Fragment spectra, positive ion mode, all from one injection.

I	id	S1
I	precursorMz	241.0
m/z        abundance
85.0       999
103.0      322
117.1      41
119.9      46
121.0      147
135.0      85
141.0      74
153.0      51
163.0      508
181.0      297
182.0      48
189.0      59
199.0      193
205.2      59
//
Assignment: Reads as inorganic or metal-containing ion. Retention 164 s.

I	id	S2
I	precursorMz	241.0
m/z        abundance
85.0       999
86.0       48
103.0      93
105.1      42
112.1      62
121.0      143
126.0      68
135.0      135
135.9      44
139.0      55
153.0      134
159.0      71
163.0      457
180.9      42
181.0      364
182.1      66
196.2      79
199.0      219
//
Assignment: Reads as inorganic or metal-containing ion. Retention 165 s.

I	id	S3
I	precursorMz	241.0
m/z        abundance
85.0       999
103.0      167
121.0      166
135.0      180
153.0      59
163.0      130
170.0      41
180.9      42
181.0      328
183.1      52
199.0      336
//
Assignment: Reads as inorganic or metal-containing ion. Retention 166 s.

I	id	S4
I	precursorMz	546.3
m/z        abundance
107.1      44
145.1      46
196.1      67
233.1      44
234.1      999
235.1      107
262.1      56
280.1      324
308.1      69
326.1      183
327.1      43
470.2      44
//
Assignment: Ion C29H40NO9+, likely [M+H]+ of C29H39NO9; structure open. Retention 189 s.

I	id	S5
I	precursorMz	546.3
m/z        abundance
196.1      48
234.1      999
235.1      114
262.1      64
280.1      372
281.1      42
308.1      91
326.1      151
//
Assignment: Ion C29H40NO9+, likely [M+H]+ of C29H39NO9; structure open. Retention 195 s.

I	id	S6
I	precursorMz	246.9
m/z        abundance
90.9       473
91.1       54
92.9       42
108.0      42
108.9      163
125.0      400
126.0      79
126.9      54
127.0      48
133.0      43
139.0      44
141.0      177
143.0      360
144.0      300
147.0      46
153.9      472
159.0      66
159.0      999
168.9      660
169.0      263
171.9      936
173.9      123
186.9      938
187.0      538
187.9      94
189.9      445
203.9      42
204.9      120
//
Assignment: Reads as inorganic or metal-containing ion. A better scan would help confirm this. Retention 220 s.

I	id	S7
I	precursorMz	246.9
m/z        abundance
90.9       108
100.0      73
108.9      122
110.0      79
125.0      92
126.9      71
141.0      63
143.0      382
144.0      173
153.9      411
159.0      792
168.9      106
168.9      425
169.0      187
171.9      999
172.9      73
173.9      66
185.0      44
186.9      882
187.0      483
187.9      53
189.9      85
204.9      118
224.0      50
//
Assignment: Reads as inorganic or metal-containing ion. A better scan would help confirm this. Retention 221 s.

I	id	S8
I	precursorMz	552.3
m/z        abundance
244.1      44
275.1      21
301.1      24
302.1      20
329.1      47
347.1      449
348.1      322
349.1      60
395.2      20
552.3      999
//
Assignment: Likely COc1cc2c(c(O)c1OCC=C(C)CCC=C(C)CCC=C(C)C)CN(C(CCC(=O)O)C(=O)O)C2=O or a close isomer (C29H39NO8, [M+Na]+). Likely class: Carboxylic acids and derivatives. Retention 224 s.
Ranked candidates for C29H39NO8 [M+Na]+: COc1cc2c(c(O)c1OCC=C(C)CCC=C(C)CCC=C(C)C)CN(C(CCC(=O)O)C(=O)O)C2=O (43%); not listed (57%)

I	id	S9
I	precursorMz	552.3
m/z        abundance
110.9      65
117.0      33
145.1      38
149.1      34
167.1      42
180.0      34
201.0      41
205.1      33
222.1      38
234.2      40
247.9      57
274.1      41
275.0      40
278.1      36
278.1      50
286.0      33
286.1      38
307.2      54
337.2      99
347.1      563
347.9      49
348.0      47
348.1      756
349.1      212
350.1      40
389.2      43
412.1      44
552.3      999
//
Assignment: [M+Na]+ of C29H39NO8; a weak lead is COc1cc2c(c(O)c1OCC=C(C)CCC=C(C)CCC=C(C)C)CN(C(CCC(=O)O)C(=O)O)C2=O or something close to it. Likely class: Carboxylic acids and derivatives. Retention 225 s.
Ranked candidates for C29H39NO8 [M+Na]+: COc1cc2c(c(O)c1OCC=C(C)CCC=C(C)CCC=C(C)C)CN(C(CCC(=O)O)C(=O)O)C2=O (43%); COC(=O)CCC(C(=O)O)N1Cc2c(cc(O)c(OCC=C(C)CCC=C(C)CCC=C(C)C)c2O)C1=O (in silico) (3%); not listed (54%)

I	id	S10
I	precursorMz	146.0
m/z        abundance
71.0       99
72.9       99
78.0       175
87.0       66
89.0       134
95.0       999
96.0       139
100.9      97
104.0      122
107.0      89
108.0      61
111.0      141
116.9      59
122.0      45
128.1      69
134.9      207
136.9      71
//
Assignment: Reads as inorganic or metal-containing ion. Retention 234 s.

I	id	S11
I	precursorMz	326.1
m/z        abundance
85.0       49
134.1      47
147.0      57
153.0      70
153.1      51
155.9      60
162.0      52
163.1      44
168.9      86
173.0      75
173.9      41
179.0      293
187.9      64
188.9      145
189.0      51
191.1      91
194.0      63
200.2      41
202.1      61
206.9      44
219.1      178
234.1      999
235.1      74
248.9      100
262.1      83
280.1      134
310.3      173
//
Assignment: Ion C14H16NO8+, likely [M+H]+ of C14H15NO8; structure open. Likely class: Carboxylic acids and derivatives. A better scan would help confirm this. Retention 237 s.
Ranked candidates for C14H15NO8 [M+H]+: Cc1c(O)c(O)c(O)c2c1C(=O)N(C(CCC(=O)O)C(=O)O)C2 (in silico) (18%); not listed (82%)

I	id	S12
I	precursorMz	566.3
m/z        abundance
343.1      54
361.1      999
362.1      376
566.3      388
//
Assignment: Ion C30H41NNaO8+, likely [M+Na]+ of C30H41NO8; structure open. Likely class: Carboxylic acids and derivatives. Retention 245 s.

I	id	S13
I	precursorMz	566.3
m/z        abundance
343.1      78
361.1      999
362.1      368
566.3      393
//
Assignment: Ion C30H41NNaO8+, likely [M+Na]+ of C30H41NO8; structure open. Likely class: Carboxylic acids and derivatives. Retention 246 s.

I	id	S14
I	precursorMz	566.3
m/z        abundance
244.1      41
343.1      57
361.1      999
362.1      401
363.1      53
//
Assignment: Ion C30H41NNaO8+, likely [M+Na]+ of C30H41NO8; structure open. Likely class: Carboxylic acids and derivatives. Retention 247 s.

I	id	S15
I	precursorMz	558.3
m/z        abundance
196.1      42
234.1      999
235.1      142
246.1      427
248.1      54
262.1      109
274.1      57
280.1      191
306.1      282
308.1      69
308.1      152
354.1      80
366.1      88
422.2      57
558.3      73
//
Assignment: Tentative composition C31H44NO8+. Likely class: Carboxylic acids and derivatives. Retention 253 s.

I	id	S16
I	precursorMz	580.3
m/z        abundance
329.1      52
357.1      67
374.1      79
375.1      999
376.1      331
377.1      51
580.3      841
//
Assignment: Ion C31H43NNaO8+, likely [M+Na]+ of C31H43NO8; structure open. Retention 258 s.
Ranked candidates for C31H43NO8 [M+Na]+: COC(=O)CCC(C(=O)OC)N1Cc2c(cc(OC)c(OCC=C(C)CCC=C(C)CCC=C(C)C)c2O)C1=O (in silico) (12%); COC(=O)CCCC(C(=O)O)N1Cc2c(cc(OC)c(OCC=C(C)CCC=C(C)CCC=C(C)C)c2O)C1=O (in silico) (3%); not listed (85%)

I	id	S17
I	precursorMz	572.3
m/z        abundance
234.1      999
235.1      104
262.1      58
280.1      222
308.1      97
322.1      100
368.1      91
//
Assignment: Tentative composition C32H46NO8+. Retention 259 s.

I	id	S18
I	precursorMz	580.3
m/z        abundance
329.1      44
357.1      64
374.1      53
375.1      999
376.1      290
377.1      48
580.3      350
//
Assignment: Ion C31H43NNaO8+, likely [M+Na]+ of C31H43NO8; structure open. Likely class: Carboxylic acids and derivatives. Retention 261 s.
Ranked candidates for C31H43NO8 [M+Na]+: COC(=O)CCC(C(=O)OC)N1Cc2c(cc(OC)c(OCC=C(C)CCC=C(C)CCC=C(C)C)c2O)C1=O (in silico) (12%); COC(=O)CCCC(C(=O)O)N1Cc2c(cc(OC)c(OCC=C(C)CCC=C(C)CCC=C(C)C)c2O)C1=O (in silico) (3%); not listed (85%)

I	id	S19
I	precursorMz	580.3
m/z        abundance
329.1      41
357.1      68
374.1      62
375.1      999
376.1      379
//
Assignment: Ion C31H43NNaO8+, likely [M+Na]+ of C31H43NO8; structure open. Likely class: Carboxylic acids and derivatives. Retention 262 s.
Ranked candidates for C31H43NO8 [M+Na]+: COC(=O)CCC(C(=O)OC)N1Cc2c(cc(OC)c(OCC=C(C)CCC=C(C)CCC=C(C)C)c2O)C1=O (in silico) (12%); COC(=O)CCCC(C(=O)O)N1Cc2c(cc(OC)c(OCC=C(C)CCC=C(C)CCC=C(C)C)c2O)C1=O (in silico) (3%); not listed (85%)

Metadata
Mass spectrometer: Maxis II HD Bruker q-TOF
Preparation in this study: Pooled natural product standards from 96-well plates; single LC method for both polarities; Maxis II HD Bruker q-TOF, positive ESI, data-dependent MS/MS.
Run type: standard
Data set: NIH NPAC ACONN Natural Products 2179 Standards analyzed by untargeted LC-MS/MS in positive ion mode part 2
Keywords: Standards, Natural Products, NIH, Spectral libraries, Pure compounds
